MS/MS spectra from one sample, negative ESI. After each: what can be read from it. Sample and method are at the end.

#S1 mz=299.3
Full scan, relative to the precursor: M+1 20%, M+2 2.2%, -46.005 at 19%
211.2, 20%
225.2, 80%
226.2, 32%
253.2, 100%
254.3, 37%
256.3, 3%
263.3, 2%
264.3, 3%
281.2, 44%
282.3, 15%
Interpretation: Tentative composition C18H35O3-. RT 6009 s. Collision energy 35.

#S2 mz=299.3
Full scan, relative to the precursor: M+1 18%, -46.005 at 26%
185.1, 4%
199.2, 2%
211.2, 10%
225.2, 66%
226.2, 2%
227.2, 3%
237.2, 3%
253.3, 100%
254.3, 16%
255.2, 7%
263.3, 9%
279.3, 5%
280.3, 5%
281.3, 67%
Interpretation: Tentative composition C18H35O3-. This scan alone may not settle the call. RT 6004 s. Collision energy 35.

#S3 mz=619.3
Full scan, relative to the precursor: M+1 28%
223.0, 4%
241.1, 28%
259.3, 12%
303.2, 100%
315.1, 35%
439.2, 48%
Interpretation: A weak lead: LPI 20:4, C29H49O12P, [M-H]-. RT 6008 s. Collision energy 35.

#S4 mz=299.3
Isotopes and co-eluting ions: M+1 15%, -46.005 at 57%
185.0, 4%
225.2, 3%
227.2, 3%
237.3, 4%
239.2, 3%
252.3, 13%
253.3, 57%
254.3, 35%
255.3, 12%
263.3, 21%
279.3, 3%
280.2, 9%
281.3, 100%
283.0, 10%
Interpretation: Tentative composition C18H35O3-. This scan alone may not settle the call. RT 6051 s. Collision energy 35.

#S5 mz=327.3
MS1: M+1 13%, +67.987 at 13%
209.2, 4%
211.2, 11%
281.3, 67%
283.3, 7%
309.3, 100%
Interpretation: Tentative composition C20H39O3-. RT 6064 s. Collision energy 35.

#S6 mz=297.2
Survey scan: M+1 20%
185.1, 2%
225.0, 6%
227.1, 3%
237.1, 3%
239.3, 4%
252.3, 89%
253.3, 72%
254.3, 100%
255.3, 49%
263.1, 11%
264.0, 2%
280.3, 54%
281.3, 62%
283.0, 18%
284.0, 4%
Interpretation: Tentative composition C18H33O3-. RT 6076 s. Collision energy 35.

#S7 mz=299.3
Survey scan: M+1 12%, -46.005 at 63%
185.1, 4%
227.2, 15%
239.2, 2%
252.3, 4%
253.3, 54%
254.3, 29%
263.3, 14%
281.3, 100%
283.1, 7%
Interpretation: Tentative composition C18H35O3-. RT 6045 s. Collision energy 35.

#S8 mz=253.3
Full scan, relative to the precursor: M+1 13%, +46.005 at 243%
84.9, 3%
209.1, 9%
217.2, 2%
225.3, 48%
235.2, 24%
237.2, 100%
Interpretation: Tentative composition C17H33O-. This ion alone may not settle the call. RT 6058 s. Collision energy 35.

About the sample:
Listed for the study as a whole: food metagenome, blank sample
MS platform: LTQ-FT (Thermo Fisher Scientific)
Sample: organism: food metagenome; food: Pork sausage Vienna
Title: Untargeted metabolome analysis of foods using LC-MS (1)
